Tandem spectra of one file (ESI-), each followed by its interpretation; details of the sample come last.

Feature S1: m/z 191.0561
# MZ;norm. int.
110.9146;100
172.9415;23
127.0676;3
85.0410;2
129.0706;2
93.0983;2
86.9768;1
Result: Ion formula probably C7H11O6-. Some main peaks are unassigned, so the spectrum may be mixed. The spectrum may be mixed. Elutes at 16.1 min. CE 35.

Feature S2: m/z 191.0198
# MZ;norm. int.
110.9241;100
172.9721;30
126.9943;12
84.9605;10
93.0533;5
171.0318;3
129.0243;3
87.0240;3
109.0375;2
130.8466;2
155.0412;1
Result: Ion formula probably C6H7O7-. This scan alone may not settle the call. Some main peaks are unassigned, so the spectrum may be mixed. The spectrum may be mixed. Elutes at 15.1 min. CE 35.

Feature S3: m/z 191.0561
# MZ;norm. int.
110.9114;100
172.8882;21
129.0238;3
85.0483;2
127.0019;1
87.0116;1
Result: Ion formula C7H11O6-; adduct and structure open. This scan alone may not settle the call. Some main peaks are unassigned, so the spectrum may be mixed. The spectrum may be mixed. Elutes at 15.6 min. CE 35.

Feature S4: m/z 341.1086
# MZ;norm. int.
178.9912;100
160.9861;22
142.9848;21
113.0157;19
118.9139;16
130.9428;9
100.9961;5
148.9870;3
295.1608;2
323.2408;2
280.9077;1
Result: Ion formula probably C12H21O11-. This scan alone may not settle the call. Some main peaks are unassigned, so the spectrum may be mixed. Elutes at 15.8 min. CE 35.

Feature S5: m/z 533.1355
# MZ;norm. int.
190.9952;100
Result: Ion formula probably C18H29O18-. This scan alone may not settle the call. Some main peaks are unassigned, so the spectrum may be mixed. Elutes at 15.1 min. CE 35.

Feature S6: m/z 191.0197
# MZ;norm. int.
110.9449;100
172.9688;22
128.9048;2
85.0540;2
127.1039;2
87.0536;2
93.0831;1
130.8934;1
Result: Ion formula probably C6H7O7-. This scan alone may not settle the call. Some main peaks are unassigned, so the spectrum may be mixed. The spectrum may be mixed. Elutes at 15.8 min. CE 35.

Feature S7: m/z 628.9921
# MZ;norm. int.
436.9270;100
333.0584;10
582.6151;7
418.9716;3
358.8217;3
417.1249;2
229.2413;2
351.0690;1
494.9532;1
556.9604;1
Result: Likely inorganic or metal-containing ion. Estimated probability 0.65. Elutes at 15.6 min. CE 35.

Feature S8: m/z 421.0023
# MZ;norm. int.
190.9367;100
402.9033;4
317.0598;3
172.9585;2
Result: Likely inorganic or metal-containing ion. Estimated probability 0.65. Elutes at 15.9 min. CE 35.

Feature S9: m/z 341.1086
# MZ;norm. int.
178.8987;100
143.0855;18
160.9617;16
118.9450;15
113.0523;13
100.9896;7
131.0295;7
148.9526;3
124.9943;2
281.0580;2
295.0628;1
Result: Ion formula probably C12H21O11-. This scan alone may not settle the call. Some main peaks are unassigned, so the spectrum may be mixed. Elutes at 15.8 min. CE 35.

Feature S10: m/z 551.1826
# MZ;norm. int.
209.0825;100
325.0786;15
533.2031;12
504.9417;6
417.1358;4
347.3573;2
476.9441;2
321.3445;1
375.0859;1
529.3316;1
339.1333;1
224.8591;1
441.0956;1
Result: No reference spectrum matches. Formula candidates: C32H27N2O7- (58% of fragment height). Elutes at 15.1 min. CE 35.

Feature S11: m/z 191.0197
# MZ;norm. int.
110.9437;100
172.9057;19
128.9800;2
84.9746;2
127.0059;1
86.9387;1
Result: Ion formula probably C6H7O7-. This scan alone may not settle the call. Some main peaks are unassigned, so the spectrum may be mixed. The spectrum may be mixed. Elutes at 15.7 min. CE 35.

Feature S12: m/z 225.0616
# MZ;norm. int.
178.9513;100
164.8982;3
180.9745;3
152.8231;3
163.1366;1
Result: Ion formula probably C7H13O8-. This scan alone may not settle the call. Some main peaks are unassigned, so the spectrum may be mixed. The spectrum may be mixed. Elutes at 16.1 min. CE 35.

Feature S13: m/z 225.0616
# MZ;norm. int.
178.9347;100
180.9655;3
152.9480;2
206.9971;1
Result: Ion formula probably C7H13O8-. This scan alone may not settle the call. Some main peaks are unassigned, so the spectrum may be mixed. Elutes at 16.2 min. CE 35.

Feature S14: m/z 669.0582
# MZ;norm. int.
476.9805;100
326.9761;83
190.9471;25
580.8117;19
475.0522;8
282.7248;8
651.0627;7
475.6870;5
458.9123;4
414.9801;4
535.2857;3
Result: Likely inorganic or metal-containing ion. Estimated probability 0.65. Elutes at 16.0 min. CE 35.

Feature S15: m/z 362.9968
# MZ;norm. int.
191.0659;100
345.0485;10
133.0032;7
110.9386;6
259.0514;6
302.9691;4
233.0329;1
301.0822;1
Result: Likely inorganic or metal-containing ion. This scan alone may not settle the call. Estimated probability 0.78. Elutes at 16.2 min. CE 35.

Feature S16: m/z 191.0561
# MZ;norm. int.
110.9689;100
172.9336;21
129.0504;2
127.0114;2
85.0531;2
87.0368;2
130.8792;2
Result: Ion formula probably C7H11O6-. This scan alone may not settle the call. Some main peaks are unassigned, so the spectrum may be mixed. The spectrum may be mixed. Elutes at 15.5 min. CE 35.

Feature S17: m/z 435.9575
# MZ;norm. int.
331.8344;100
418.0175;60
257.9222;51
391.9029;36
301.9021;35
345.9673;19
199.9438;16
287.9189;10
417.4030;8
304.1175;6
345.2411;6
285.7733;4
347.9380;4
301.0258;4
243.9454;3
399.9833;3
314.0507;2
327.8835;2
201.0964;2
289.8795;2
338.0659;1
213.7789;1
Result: Likely inorganic or metal-containing ion. Estimated probability 0.65. Elutes at 15.7 min. CE 35.

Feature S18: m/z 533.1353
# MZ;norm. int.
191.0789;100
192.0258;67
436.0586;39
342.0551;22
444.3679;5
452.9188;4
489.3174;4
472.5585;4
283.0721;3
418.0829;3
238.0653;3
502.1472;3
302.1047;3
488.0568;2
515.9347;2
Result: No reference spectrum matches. Formula candidates: C23H25N4O9S- (74% of fragment height). Elutes at 15.3 min. CE 35.

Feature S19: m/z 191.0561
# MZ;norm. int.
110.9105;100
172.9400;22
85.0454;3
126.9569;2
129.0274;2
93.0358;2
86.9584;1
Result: Ion formula probably C7H11O6-. Some main peaks are unassigned, so the spectrum may be mixed. The spectrum may be mixed. Elutes at 16.2 min. CE 35.

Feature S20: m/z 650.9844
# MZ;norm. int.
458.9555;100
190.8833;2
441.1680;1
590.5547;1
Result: Likely inorganic or metal-containing ion. Estimated probability 0.65. Elutes at 15.5 min. CE 35.

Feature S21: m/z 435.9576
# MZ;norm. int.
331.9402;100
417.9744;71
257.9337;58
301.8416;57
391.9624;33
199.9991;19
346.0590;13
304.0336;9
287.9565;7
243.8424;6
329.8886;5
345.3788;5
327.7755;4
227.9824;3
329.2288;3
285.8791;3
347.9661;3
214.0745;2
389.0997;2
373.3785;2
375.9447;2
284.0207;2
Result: Likely inorganic or metal-containing ion. Estimated probability 0.65. Elutes at 15.6 min. CE 35.

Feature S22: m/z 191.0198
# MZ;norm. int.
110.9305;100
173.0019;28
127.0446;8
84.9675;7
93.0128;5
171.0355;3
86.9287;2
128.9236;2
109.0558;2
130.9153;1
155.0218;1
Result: Ion formula probably C6H7O7-. This scan alone may not settle the call. Some main peaks are unassigned, so the spectrum may be mixed. The spectrum may be mixed. Elutes at 15.1 min. CE 35.

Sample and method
Listed for the study as a whole: Petroselinum crispum, blank sample
MS platform: LTQ-FT (Thermo Fisher Scientific)
Sample metadata: treatment: greenhouse grown, 15N labeled; organism: Petroselinum crispum; cultivar: Paramount; tissue: shoot
Project: LC-MS analysis of parsley
